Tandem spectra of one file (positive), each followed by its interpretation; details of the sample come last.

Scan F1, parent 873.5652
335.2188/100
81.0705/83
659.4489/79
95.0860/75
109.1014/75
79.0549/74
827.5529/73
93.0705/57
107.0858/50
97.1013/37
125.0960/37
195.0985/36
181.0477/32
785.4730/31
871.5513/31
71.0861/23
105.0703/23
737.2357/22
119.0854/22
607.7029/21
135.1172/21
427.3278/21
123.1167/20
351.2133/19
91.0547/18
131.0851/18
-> Small ions: 135.1172 C10H15+, 125.0960 C8H13O+, 123.1167 C9H15+, 119.0854 C9H11+, 109.1014 C8H13+, 107.0858 C8H11+, 105.0703 C8H9+, 97.1013 C7H13+, 95.0860 C7H11+, 93.0705 C7H9+, 91.0547 C7H7+, 81.0705 C6H9+, 79.0549 C6H7+, 71.0861 C5H11+. Possible markers: 91.0547 (benzyl or tropylium). No formula scored well. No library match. tR 14.5 min.

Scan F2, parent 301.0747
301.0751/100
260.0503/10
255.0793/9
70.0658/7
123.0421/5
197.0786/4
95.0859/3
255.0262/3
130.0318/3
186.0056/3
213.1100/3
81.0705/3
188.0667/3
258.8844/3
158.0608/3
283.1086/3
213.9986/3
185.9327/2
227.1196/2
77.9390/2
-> Small ions: 95.0859 C7H11+, 81.0705 C6H9+, 70.0658 C4H8N+. Possible markers: 70.0658 (proline immonium). No formula scored well. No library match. tR 14.5 min.

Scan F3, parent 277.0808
134.9818/100 [CH5NaO4P+]
143.1067/45 [C8H15O2+]
277.0804/11 [precursor]
186.9996/5
125.0967/4 [C8H13O+]
107.0859/4
259.0706/3
-> Ion C9H19NaO6P+, likely [M+Na]+ of C9H19O6P; structure open. Confidence 0.83. tR 14.6 min.

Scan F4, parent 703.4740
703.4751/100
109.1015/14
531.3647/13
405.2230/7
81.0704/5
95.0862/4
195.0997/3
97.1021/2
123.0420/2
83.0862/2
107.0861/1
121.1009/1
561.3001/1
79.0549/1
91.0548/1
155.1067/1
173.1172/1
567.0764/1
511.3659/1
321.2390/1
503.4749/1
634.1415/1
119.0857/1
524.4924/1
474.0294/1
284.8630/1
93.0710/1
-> Small ions: 173.1172 C9H17O3+, 155.1067 C9H15O2+, 121.1009 C9H13+, 119.0857 C9H11+, 109.1015 C8H13+, 107.0861 C8H11+, 95.0862 C7H11+, 91.0548 C7H7+, 83.0862 C6H11+, 81.0704 C6H9+, 79.0549 C6H7+. No formula scored well. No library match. tR 14.6 min.

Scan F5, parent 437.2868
437.2871/100 [precursor]
355.2841/37 [C21H39O4+ (C2H3NaO2 lost)]
377.2661/27 [C21H38NaO4+ (C2H4O2 lost)]
95.0860/9 [C7H11+]
81.0704/6 [C6H9+]
109.1015/5 [C8H13+]
83.0861/5 [C6H11+]
181.0470/5 [C7H10NaO4+]
71.0862/4 [C5H11+]
97.1016/3 [C7H13+]
85.1018/3 [C6H13+]
123.1170/2 [C9H15+]
159.0652/2 [C7H11O4+]
137.1325/1
111.1171/1
-> Best ion formula, uncertain: C23H42NaO6+. tR 14.7 min.

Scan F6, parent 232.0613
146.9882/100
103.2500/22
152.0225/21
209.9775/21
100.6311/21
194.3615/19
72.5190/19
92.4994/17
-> Best ion formula, uncertain: C7H15NNaO4S+. Much of the strong signal is not assigned to this ion. tR 14.7 min.

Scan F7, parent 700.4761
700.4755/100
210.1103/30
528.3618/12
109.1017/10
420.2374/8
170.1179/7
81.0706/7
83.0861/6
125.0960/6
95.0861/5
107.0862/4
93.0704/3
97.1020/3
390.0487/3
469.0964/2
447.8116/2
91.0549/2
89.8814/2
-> Small ions: 170.1179 C9H16NO2+, 125.0960 C8H13O+, 109.1017 C8H13+, 107.0862 C8H11+, 95.0861 C7H11+, 93.0704 C7H9+, 91.0549 C7H7+, 83.0861 C6H11+. No formula scored well. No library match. tR 14.9 min.

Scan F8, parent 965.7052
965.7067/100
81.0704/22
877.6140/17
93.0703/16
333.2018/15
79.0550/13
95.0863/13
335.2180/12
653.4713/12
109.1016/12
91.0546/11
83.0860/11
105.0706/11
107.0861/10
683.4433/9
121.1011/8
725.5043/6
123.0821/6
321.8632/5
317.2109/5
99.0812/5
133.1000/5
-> Small ions: 121.1011 C9H13+, 109.1016 C8H13+, 107.0861 C8H11+, 105.0706 C8H9+, 95.0863 C7H11+, 93.0703 C7H9+, 91.0546 C7H7+, 83.0860 C6H11+, 81.0704 C6H9+. Possible markers: 91.0546 (benzyl or tropylium). No formula scored well. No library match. tR 15.0 min.

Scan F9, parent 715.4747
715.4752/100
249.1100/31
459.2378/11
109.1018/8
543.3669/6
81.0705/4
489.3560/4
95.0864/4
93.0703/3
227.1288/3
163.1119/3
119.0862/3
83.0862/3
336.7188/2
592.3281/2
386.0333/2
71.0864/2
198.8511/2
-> Ranked ion formulas (unconfirmed): C40H68NaO9+ 0.60. The first would be C40H68O9 as [M+Na]+. Assuming C40H68NaO9+: fragment formulas: 543.3669 C31H52NaO6+, 489.3560 C28H50NaO5+, 459.2378 C24H36NaO7+, 249.1100 C12H18NaO4+, 227.1288 C12H19O4+, 163.1119 C11H15O+, 119.0862 C9H11+, 109.1018 C8H13+, 95.0864 C7H11+, 93.0703 C7H9+, 83.0862 C6H11+, 81.0705 C6H9+, 71.0864 C5H11+. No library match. tR 15.3 min.

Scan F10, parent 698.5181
227.1278/100 [C12H19O4+]
109.1016/87 [C8H13+]
399.2372/60 [C21H35O7+]
509.3831/59 [C30H53O6+]
493.3886/53 [C30H53O5+]
125.0964/51 [C8H13O+]
97.1017/48 [C7H13+]
425.2548/33 [C23H37O7+]
189.1124/30 [C9H17O4+]
663.4828/27 [C39H67O8+ (H2O + NH3 lost)]
81.0703/25 [C6H9+]
95.0861/24 [C7H11+]
83.0862/23 [C6H11+]
467.3741/22 [C28H51O5+]
107.0860/20 [C8H11+]
173.1174/16 [C9H17O3+]
91.0548/15 [C7H7+]
93.0705/14 [C7H9+]
121.1012/14 [C9H13+]
491.3708/13
119.0859/12 [C9H11+]
311.2951/11 [C20H39O2+]
79.0547/9 [C6H7+]
381.2269/9 [C21H33O6+]
153.0907/8 [C9H13O2+]
111.0805/8 [C7H11O+]
137.0963/8 [C9H13O+]
135.0801/7 [C9H11O+]
135.1169/7 [C10H15+]
161.0963/7 [C11H13O+]
71.0859/6 [C5H11+]
171.1018/6 [C9H15O3+]
447.3499/6
85.1017/6 [C6H13+]
196.7787/5
71.0500/5 [C4H7O+]
-> Best ion formula, uncertain: C39H72NO9+. tR 15.3 min.

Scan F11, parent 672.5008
227.1279/100 [C12H19O4+]
399.2377/93 [C21H35O7+]
109.1016/71 [C8H13+]
125.0961/64 [C8H13O+]
467.3731/60 [C28H51O5+]
97.1017/59 [C7H13+]
189.1125/52 [C9H17O4+]
483.3669/40
637.4694/34 [C37H65O8+ (H2O + NH3 lost)]
381.2280/34
83.0862/26 [C6H11+]
81.0705/22 [C6H9+]
95.0859/21 [C7H11+]
71.0862/15 [C5H11+]
107.0860/15 [C8H11+]
173.1175/14 [C9H17O3+]
85.1017/10 [C6H13+]
584.3990/10
93.0703/9 [C7H9+]
79.0548/8 [C6H7+]
399.1878/8
111.0807/7 [C7H11O+]
153.0906/7 [C9H13O2+]
171.1013/7 [C9H15O3+]
313.2734/7 [C19H37O3+]
200.9974/6
603.2761/6
333.2011/6
399.2896/5
135.0803/5 [C9H11O+]
391.6943/5
376.1904/5
123.1174/5 [C9H15+]
268.8649/5
80.9187/4
-> Best ion formula, uncertain: C37H70NO9+. tR 15.3 min.

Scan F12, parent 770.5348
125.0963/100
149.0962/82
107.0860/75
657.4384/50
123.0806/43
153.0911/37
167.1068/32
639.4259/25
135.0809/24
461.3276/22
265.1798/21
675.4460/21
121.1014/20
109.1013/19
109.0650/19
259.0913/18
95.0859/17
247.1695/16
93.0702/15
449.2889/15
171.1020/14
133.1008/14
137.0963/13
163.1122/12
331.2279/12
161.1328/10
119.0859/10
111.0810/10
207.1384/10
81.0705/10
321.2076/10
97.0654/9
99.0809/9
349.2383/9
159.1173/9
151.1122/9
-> Small ions: 171.1020 C9H15O3+, 163.1122 C11H15O+, 161.1328 C12H17+, 159.1173 C12H15+, 151.1122 C10H15O+, 149.0962 C10H13O+, 137.0963 C9H13O+, 135.0809 C9H11O+, 125.0963 C8H13O+, 123.0806 C8H11O+, 121.1014 C9H13+, 119.0859 C9H11+, 111.0810 C7H11O+, 109.1013 C8H13+, 109.0650 C7H9O+, 107.0860 C8H11+, 99.0809 C6H11O+, 97.0654 C6H9O+, 95.0859 C7H11+, 93.0702 C7H9+, 81.0705 C6H9+. No formula scored well. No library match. tR 15.4 min.

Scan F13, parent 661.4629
661.4651/100 [precursor]
109.1016/13 [C8H13+]
489.3556/11 [C28H50NaO5+]
405.2235/9
195.0987/4 [C9H16NaO3+]
95.0861/2 [C7H11+]
81.0706/2 [C6H9+]
83.0861/2 [C6H11+]
71.0863/2 [C5H11+]
173.1180/1 [C9H17O3+]
467.3740/1 [C28H51O5+]
85.1019/1 [C6H13+]
137.0964/1 [C9H13O+]
179.8525/1
541.9999/1
71.0499/1 [C4H7O+]
443.3929/1
199.2426/1 [C14H31+]
-> Best ion formula, uncertain: C37H66NaO8+. tR 15.5 min.

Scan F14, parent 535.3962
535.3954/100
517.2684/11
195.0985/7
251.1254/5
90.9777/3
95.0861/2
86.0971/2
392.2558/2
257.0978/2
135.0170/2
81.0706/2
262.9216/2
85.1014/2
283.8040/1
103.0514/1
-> Small ions: 95.0861 C7H11+, 86.0971 C5H12N+, 85.1014 C6H13+, 81.0706 C6H9+. Possible markers: 86.0971 (leucine or isoleucine immonium). No formula scored well. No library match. tR 15.5 min.

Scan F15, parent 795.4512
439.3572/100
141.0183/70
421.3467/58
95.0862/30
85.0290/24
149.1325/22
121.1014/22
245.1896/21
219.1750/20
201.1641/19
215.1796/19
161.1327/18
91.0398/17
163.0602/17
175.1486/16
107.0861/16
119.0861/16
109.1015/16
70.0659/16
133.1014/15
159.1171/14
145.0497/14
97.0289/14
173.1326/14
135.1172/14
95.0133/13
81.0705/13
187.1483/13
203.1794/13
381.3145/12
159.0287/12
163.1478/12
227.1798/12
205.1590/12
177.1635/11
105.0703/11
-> Small ions: 173.1326 C13H17+, 163.0602 C6H11O5+, 161.1327 C12H17+, 159.1171 C12H15+, 149.1325 C11H17+, 145.0497 C6H9O4+, 141.0183 C6H5O4+, 135.1172 C10H15+, 133.1014 C10H13+, 121.1014 C9H13+, 119.0861 C9H11+, 109.1015 C8H13+, 107.0861 C8H11+, 105.0703 C8H9+, 97.0289 C5H5O2+, 95.0862 C7H11+, 95.0133 C5H3O2+, 85.0290 C4H5O2+, 81.0705 C6H9+. Possible markers: 163.0602 (hexose oxonium). No formula scored well. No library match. tR 15.6 min.

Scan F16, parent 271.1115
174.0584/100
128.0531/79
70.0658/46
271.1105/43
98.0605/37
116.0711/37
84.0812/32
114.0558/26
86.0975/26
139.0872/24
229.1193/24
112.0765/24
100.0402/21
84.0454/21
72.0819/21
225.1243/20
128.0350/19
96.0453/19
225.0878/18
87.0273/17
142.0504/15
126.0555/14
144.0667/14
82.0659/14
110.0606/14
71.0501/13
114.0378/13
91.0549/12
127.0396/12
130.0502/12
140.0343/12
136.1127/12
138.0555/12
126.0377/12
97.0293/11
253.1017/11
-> Neutral losses: H2O to 253.1017. Small ions: 142.0504 C6H8NO3+, 140.0343 C6H6NO3+, 139.0872 C7H11N2O+, 138.0555 C7H8NO2+, 136.1127 C9H14N+, 130.0502 C5H8NO3+, 128.0350 C5H6NO3+, 127.0396 C6H7O3+, 126.0555 C6H8NO2+, 116.0711 C5H10NO2+, 112.0765 C6H10NO+, 110.0606 C6H8NO+, 98.0605 C5H8NO+, 91.0549 C7H7+, 84.0812 C5H10N+. Possible markers: 84.0812 (lysine or pipecolate immonium). No formula scored well. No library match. tR 15.6 min.

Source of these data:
Source: Streptomyces clavuligerus
Instrument: Q Exactive
Sample: genotype: nocE overexpression; extract: methanol
Title: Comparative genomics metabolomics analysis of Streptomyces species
